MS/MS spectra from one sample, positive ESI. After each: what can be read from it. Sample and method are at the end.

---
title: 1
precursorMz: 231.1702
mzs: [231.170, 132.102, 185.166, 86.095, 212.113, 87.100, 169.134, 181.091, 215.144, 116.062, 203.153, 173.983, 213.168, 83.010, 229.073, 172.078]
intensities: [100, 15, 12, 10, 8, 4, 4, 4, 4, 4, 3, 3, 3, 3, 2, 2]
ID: Likely formula C11H22N2O3 ([M+H]+, ion C11H23N2O3+). tR 1.1 min.

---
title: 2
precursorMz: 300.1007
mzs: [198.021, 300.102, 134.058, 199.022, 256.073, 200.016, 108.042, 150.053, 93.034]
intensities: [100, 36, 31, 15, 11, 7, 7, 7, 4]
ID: Likely formula C12H17N3O4S ([M+H]+, ion C12H18N3O4S+). tR 1.6 min.
Peaks:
  m/z 93.034 C6H5O+
  m/z 198.021 C8H8NO3S+
  m/z 200.016 C11H6NOS+
  m/z 256.073 C10H14N3O3S+ loss of C2H4O
  m/z 300.102 C12H18N3O4S+ precursor

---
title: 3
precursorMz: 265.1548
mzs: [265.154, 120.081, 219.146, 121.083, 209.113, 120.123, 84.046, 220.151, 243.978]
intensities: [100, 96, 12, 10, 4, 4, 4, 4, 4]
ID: Likely formula C14H20N2O3 ([M+H]+, ion C14H21N2O3+). A better scan would help confirm this. tR 1.5 min.
Peaks:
  m/z 120.081 C8H10N+
  m/z 265.154 C14H21N2O3+ precursor

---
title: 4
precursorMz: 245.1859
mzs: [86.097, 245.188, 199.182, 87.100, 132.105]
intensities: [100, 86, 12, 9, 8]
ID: Fragments with one fitting formula: 86.097 C5H12N+. Often a marker: 86.097 (leucine or isoleucine immonium); isomers are possible. Tentative formulas, best first: C12H25N2O3+, score 0.22. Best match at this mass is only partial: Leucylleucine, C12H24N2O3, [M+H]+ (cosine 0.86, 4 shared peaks). tR 1.7 min.

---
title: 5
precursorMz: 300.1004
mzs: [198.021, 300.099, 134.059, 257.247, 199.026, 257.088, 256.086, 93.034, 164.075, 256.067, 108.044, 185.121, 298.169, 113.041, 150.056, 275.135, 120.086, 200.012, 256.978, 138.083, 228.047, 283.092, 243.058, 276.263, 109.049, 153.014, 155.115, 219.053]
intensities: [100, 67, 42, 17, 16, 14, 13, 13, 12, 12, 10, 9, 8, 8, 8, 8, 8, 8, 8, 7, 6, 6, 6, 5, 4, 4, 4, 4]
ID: Likely formula C12H17N3O4S ([M+H]+, ion C12H18N3O4S+). tR 1.6 min.
Peaks:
  m/z 93.034 C6H5O+
  m/z 108.044 C6H6NO+
  m/z 113.041 C6H9S+
  m/z 134.059 C8H8NO+
  m/z 198.021 C8H8NO3S+
  m/z 200.012 C6H6N3O3S+
  m/z 256.086 C11H16N2O3S+•
  m/z 300.099 C12H18N3O4S+ precursor

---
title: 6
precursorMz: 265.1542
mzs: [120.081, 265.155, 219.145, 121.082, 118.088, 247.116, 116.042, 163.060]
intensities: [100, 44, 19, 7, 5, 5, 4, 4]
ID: Tentatively Phenylalanylvaline, CC(C)C(NC(=O)C(N)Cc1ccccc1)C(=O)O or a related isomer (C14H20N2O3, [M+H]+). A better scan would help confirm this. tR 1.5 min.
Peaks:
  m/z 120.081 C8H10N+
  m/z 265.155 C14H21N2O3+ precursor
Possible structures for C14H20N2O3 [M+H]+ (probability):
  0.31 Phenylalanylvaline, CC(C)C(NC(=O)C(N)Cc1ccccc1)C(=O)O
  0.69 something else

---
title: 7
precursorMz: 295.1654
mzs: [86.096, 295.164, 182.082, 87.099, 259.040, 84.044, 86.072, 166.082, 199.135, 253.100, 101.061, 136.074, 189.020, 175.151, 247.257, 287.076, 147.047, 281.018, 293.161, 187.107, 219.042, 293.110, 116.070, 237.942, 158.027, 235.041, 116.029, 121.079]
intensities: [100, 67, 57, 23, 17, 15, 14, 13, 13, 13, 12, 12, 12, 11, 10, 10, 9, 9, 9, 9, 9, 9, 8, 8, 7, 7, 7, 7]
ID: Likely formula C15H22N2O4 ([M+H]+, ion C15H23N2O4+). tR 1.2 min.

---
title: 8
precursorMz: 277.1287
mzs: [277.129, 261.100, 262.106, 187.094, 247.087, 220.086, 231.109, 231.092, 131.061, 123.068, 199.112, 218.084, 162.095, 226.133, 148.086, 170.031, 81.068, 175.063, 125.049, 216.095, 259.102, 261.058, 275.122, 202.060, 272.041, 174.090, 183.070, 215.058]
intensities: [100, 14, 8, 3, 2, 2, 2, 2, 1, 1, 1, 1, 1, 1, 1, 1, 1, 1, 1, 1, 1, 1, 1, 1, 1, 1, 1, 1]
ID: Likely formula C13H16N4O3 ([M+H]+, ion C13H17N4O3+). tR 1.3 min.

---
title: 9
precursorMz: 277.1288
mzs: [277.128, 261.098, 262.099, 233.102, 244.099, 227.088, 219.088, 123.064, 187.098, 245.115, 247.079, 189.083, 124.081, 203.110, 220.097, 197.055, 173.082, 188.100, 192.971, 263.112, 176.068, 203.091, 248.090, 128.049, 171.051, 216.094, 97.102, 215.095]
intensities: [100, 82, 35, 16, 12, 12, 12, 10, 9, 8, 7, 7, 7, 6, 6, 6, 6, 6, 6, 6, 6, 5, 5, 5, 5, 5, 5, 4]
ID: Tentatively 3-Desmethyltrimethoprim, COc1cc(Cc2cnc(N)nc2N)cc(O)c1OC or a related isomer (C13H16N4O3, [M+H]+). Class: Phenols. tR 1.3 min.
Peaks:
  m/z 128.049 C9H6N+
  m/z 171.051 C5H7N4O3+
  m/z 173.082 C9H9N4+
  m/z 203.091 C10H11N4O+ loss of C3H6O2
  m/z 219.088 C12H13NO3+•
  m/z 220.097 C12H14NO3+ loss of CH3N3
  m/z 233.102 C11H13N4O2+ loss of C2H4O
  m/z 261.098 C12H13N4O3+ loss of CH4
  m/z 263.112 C12H15N4O3+ loss of CH2
  m/z 277.128 C13H17N4O3+ precursor
Possible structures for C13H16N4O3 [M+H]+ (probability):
  0.27 4-Desmethyltrimethoprim, COc1cc(Cc2cnc(N)nc2N)cc(OC)c1O
  0.10 3-Desmethyltrimethoprim, COc1cc(Cc2cnc(N)nc2N)cc(O)c1OC
  0.03 5-[(2,6-diaminopyrimidin-4-yl)methyl]-2,3-dimethoxyphenol, COc1cc(Cc2cc(=N)[nH]c(=N)[nH]2)cc(O)c1OC (in silico)
  0.60 something else

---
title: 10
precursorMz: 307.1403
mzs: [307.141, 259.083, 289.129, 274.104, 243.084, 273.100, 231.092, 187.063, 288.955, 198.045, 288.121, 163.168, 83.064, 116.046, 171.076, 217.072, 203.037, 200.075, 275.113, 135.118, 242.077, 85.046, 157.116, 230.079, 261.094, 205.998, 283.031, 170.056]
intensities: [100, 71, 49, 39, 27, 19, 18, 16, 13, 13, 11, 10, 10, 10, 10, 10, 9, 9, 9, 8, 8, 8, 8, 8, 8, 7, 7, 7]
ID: Tentative composition C14H19N4O4+. tR 1.4 min.

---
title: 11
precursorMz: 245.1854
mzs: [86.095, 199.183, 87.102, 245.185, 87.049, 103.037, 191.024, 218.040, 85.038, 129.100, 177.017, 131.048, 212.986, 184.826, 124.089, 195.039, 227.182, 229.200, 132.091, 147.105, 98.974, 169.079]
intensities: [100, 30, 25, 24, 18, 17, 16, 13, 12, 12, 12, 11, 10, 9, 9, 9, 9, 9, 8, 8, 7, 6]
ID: Likely formula C12H24N2O3 ([M+H]+, ion C12H25N2O3+). tR 1.6 min.

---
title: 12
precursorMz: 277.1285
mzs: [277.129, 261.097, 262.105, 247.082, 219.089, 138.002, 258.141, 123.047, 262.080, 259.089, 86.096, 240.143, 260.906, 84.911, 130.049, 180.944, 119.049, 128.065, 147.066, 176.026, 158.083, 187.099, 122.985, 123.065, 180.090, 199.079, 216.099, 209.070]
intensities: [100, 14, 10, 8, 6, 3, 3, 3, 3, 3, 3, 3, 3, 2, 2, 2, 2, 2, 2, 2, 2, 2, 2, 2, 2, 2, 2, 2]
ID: Likely formula C13H16N4O3 ([M+H]+, ion C13H17N4O3+). tR 1.3 min.
Peaks:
  m/z 86.096 C5H12N+
  m/z 119.049 C8H7O+
  m/z 130.049 C5H8NO3+
  m/z 147.066 C7H7N4+
  m/z 158.083 C10H10N2+•
  m/z 187.099 C12H13NO+•
  m/z 216.099 C11H12N4O+•
  m/z 219.089 C12H13NO3+•
  m/z 247.082 C11H11N4O3+ loss of C2H6
  m/z 261.097 C12H13N4O3+ loss of CH4
  m/z 262.105 C12H14N4O3+•
  m/z 277.129 C13H17N4O3+ precursor

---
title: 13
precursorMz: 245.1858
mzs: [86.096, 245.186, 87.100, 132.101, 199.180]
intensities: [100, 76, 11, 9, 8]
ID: Likely H-Ile-Leu-OH, CCC(C)C(N)C(=O)NC(CC(C)C)C(=O)O or a close isomer (C12H24N2O3, [M+H]+). tR 1.7 min.
Peaks:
  m/z 86.096 C5H12N+
  m/z 132.101 C6H14NO2+
  m/z 199.180 C11H23N2O+ loss of CH2O2
  m/z 245.186 C12H25N2O3+ precursor
Possible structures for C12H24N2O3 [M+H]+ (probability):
  0.30 Leucylleucine, CC(C)CC(N)C(=O)NC(CC(C)C)C(=O)O
  0.08 H-Leu-Ile-OH, CCC(C)C(NC(=O)C(N)CC(C)C)C(=O)O
  0.06 H-Ile-Leu-OH, CCC(C)C(N)C(=O)NC(CC(C)C)C(=O)O
  0.04 Isoleucylisoleucine, CCC(C)C(N)C(=O)NC(C(=O)O)C(C)CC
  0.52 something else

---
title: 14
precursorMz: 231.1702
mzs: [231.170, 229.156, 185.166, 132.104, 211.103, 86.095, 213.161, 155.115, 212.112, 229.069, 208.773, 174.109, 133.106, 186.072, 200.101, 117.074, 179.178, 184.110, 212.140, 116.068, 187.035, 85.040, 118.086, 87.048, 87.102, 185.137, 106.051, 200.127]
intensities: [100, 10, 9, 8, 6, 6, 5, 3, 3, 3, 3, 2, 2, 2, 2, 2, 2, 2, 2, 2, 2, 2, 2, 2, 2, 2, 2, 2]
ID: Ion formula C11H23N2O3+; adduct and structure open. A better scan would help confirm this. tR 1.2 min.

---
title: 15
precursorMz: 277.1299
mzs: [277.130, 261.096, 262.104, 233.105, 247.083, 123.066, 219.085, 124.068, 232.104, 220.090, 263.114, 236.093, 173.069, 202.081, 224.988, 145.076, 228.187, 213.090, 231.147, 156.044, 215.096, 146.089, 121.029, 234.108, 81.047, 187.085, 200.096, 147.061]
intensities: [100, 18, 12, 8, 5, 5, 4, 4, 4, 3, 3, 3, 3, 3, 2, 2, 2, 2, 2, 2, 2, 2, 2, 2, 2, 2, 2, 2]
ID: Likely formula C13H16N4O3 ([M+H]+, ion C13H17N4O3+). tR 1.3 min.
Peaks:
  m/z 123.066 C5H7N4+
  m/z 145.076 C9H9N2+
  m/z 156.044 C10H6NO+
  m/z 187.085 C11H11N2O+ loss of C2H6N2O2
  m/z 213.090 C12H11N3O+•
  m/z 247.083 C11H11N4O3+ loss of C2H6
  m/z 261.096 C12H13N4O3+ loss of CH4
  m/z 262.104 C12H14N4O3+•
  m/z 263.114 C12H15N4O3+ loss of CH2
  m/z 277.130 C13H17N4O3+ precursor
Possible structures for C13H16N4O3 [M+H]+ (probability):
  0.24 3-Desmethyltrimethoprim, COc1cc(Cc2cnc(N)nc2N)cc(O)c1OC
  0.19 4-Desmethyltrimethoprim, COc1cc(Cc2cnc(N)nc2N)cc(OC)c1O
  0.03 3-[(2,4-diaminopyrimidin-5-yl)methyl]-2,6-dimethoxyphenol, COc1ccc(Cc2cnc(N)nc2N)c(OC)c1O
  0.54 something else

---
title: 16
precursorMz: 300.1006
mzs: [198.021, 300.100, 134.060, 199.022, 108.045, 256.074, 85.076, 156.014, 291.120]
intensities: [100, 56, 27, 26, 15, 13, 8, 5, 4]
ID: Likely formula C12H17N3O4S ([M+H]+, ion C12H18N3O4S+). tR 1.6 min.
Peaks:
  m/z 85.076 C4H9N2+
  m/z 108.045 C6H6NO+
  m/z 134.060 C8H8NO+
  m/z 198.021 C8H8NO3S+
  m/z 256.074 C10H14N3O3S+ loss of C2H4O
  m/z 300.100 C12H18N3O4S+ precursor

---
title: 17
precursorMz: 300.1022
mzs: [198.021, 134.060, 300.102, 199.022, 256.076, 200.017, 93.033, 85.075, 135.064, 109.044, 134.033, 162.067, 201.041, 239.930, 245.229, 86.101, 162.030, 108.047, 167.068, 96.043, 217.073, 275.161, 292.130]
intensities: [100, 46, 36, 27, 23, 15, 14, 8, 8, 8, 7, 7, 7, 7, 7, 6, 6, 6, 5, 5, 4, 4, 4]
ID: Likely formula C12H17N3O4S ([M+H]+, ion C12H18N3O4S+). tR 1.7 min.
Peaks:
  m/z 93.033 C6H5O+
  m/z 96.043 C5H6NO+
  m/z 108.047 C3H10NOS+
  m/z 134.060 C8H8NO+
  m/z 162.030 C7H4N3O2+
  m/z 198.021 C8H8NO3S+
  m/z 200.017 C11H6NOS+
  m/z 300.102 C12H18N3O4S+ precursor

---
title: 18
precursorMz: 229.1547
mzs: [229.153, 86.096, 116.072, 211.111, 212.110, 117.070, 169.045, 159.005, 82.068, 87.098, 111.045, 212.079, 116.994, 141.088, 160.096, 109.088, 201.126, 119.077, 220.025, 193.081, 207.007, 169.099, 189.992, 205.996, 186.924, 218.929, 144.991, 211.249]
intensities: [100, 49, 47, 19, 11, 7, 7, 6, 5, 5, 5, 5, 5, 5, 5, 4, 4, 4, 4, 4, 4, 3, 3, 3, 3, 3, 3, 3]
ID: Likely formula C11H20N2O3 ([M+H]+, ion C11H21N2O3+). tR 1.2 min.

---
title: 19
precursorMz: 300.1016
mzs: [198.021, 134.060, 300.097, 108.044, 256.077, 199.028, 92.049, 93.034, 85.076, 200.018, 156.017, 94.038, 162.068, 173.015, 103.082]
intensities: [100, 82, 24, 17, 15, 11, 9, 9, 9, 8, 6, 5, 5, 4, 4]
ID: Likely formula C12H17N3O4S ([M+H]+, ion C12H18N3O4S+). tR 1.7 min.
Peaks:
  m/z 85.076 C4H9N2+
  m/z 92.049 C6H6N+
  m/z 108.044 C6H6NO+
  m/z 134.060 C8H8NO+
  m/z 173.015 C9H5N2S+
  m/z 198.021 C8H8NO3S+
  m/z 300.097 C12H18N3O4S+ precursor

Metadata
Source: Homo sapiens
MS platform: maXis
Sample metadata: material: feces; extract: methanol-water (1:1); clinical group: liver cirrhosis; method: reverse phase C18, ESI positive, maXis II
Data set: twin study
